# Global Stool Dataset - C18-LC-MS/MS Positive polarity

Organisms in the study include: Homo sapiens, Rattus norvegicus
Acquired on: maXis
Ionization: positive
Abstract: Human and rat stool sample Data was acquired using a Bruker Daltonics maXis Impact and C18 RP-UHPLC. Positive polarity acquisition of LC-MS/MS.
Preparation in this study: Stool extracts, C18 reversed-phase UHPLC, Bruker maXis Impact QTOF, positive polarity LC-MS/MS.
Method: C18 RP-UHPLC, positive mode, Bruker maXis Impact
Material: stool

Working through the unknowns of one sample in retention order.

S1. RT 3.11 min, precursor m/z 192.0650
146.060; 100 "C9H8NO+ (loss of CH2O2)"
128.050; 82 "C9H6N+ (loss of CH2O2 + H2O)"
132.044; 30 "C8H6NO+ from *C1C(O)=Nc2ccccc21"
129.053; 12
104.051; 11 "C7H6N+ (loss of C3H4O3)"
133.049; 8
118.064; 7 "C8H8N+ (loss of C2H2O3)"
147.064; 7
135.040; 6
101.035; 4
91.055; 4
174.050; 3
107.045; 3
67.928; 3
Assignment: [M+H]+ of C10H9NO3, probably (2-oxo-2,3-dihydro-1H-indol-3-yl)acetic acid, O=C(O)CC1C(O)=Nc2ccccc21. Confidence 0.86.
Structure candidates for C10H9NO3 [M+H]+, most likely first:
- (2-oxo-2,3-dihydro-1H-indol-3-yl)acetic acid, O=C(O)CC1C(O)=Nc2ccccc21 (0.86)
- none of these (0.14)

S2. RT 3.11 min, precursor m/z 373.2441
196.144; 100 "C10H18N3O+ (loss of C7H15NO4)"
233.163; 86
197.125; 83 "C5H17N4O4+ (loss of C12H16O)"
120.080; 70 "C8H10N+"
110.071; 59 "C5H8N3+"
214.157; 59
129.067; 54 "C5H9N2O2+"
169.134; 41 "C9H17N2O+"
129.103; 41 "C6H13N2O+"
169.096; 36 "C8H13N2O2+"
227.109; 35
127.083; 34
121.089; 33
134.056; 30 "C3H8N3O3+"
Assignment: Likely formula C17H32N4O5 ([M+H]+, ion C17H33N4O5+). A better scan would help confirm this. Confidence 0.81.

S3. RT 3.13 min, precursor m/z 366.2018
136.075; 100 "C8H10NO+"
207.113; 19 "C11H15N2O2+ (loss of C7H13NO3)"
173.129; 19 "C8H17N2O2+ (loss of C10H11NO3)"
137.079; 12
120.080; 10 "C8H10N+"
128.108; 7 "C7H14NO+"
129.103; 7 "C6H13N2O+"
180.101; 6 "C10H14NO2+ (loss of C8H14N2O3)"
318.186; 5
206.093; 4 "C10H12N3O2+ (loss of C8H16O3)"
267.127; 4
110.070; 4 "C5H8N3+"
302.155; 4
272.123; 4 "C11H18N3O5+ (loss of C7H10)"
Assignment: Likely formula C18H27N3O5 ([M+H]+, ion C18H28N3O5+). Confidence 0.93.
Structure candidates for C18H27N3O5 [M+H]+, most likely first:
- Ala-Tyr-Leu, CC(C)CC(NC(=O)C(Cc1ccc(O)cc1)NC(=O)C(C)N)C(=O)O (0.05)
- Ala-Tyr-Ile, CCC(C)C(NC(=O)C(Cc1ccc(O)cc1)NC(=O)C(C)N)C(=O)O (0.04)
- Tyr-Ala-Leu, CC(C)CC(NC(=O)C(C)NC(=O)C(N)Cc1ccc(O)cc1)C(=O)O (0.04)
- none of these (0.87)

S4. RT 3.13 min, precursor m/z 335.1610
335.161; 100 "precursor"
235.107; 90 "C12H15N2O3+ (loss of C5H8O2)"
236.110; 22
135.055; 22 "C7H7N2O+"
120.082; 17 "C8H10N+"
136.071; 14
129.102; 11 "C6H13N2O+"
130.065; 11 "C9H8N+"
189.100; 11
237.121; 8 "C12H17N2O3+ (loss of C5H6O2)"
136.055; 8
132.076; 8
183.106; 7
225.092; 7 "C15H13O2+ (loss of C2H10N2O3)"
Assignment: Best ion formula, uncertain: C17H23N2O5+. A better scan would help confirm this. Confidence 0.72.

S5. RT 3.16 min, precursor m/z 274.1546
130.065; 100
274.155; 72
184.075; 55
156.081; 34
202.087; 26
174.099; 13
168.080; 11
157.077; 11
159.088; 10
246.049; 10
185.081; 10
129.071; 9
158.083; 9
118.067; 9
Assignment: Probably not a sample metabolite as such: calcium adduct ion, CaC9H27N2O3Na+. Confidence 0.50.

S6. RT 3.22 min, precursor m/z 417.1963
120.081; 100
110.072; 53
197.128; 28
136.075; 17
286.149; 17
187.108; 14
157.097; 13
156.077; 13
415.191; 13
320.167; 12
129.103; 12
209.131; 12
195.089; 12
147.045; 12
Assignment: Candidate ion formulas, none certain: C21H29N4O3S+ (92% of fragment height).

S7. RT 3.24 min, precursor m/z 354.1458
150.055; 100 "C8H8NO2+"
152.071; 87 "C8H10NO2+"
130.065; 75 "C9H8N+"
181.168; 72
163.086; 67 "C9H11N2O+ (loss of C10H9NO3)"
225.086; 46 "C10H13N2O4+ (loss of C9H7N)"
134.061; 43 "C8H8NO+"
281.132; 41
249.101; 40 "C16H13N2O+ (loss of C3H7NO3)"
275.117; 30 "C18H15N2O+ (loss of CH5NO3)"
136.076; 29 "C8H10NO+"
153.073; 27
181.095; 27
264.118; 24
Assignment: Likely formula C19H19N3O4 ([M+H]+, ion C19H20N3O4+). A better scan would help confirm this. Confidence 0.82.
Structure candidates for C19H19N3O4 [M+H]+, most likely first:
- Cc1ncc(CO)c(C2NC(C(=O)O)Cc3c2[nH]c2ccccc32)c1O (0.37)
- Cc1ncc(CO)c(C=NC(Cc2c[nH]c3ccccc23)C(=O)O)c1O (0.07)
- O=C(O)C1=CC(=CC=NC(Cc2c[nH]c3ccccc23)C(=O)O)CCN1 (0.03)
- none of these (0.53)

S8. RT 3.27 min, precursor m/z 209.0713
181.077; 100 "C12H9N2+ (loss of CO)"
154.065; 95 "C11H8N+ (loss of C2HNO)"
199.087; 35
155.063; 24
179.058; 20
180.068; 15
182.079; 12
167.118; 12
117.057; 11
127.054; 11 "C10H7+ (loss of C3H2N2O)"
125.071; 10
183.088; 9
151.041; 8
153.056; 8
Assignment: Best ion formula, uncertain: C13H9N2O+. Confidence 0.55.
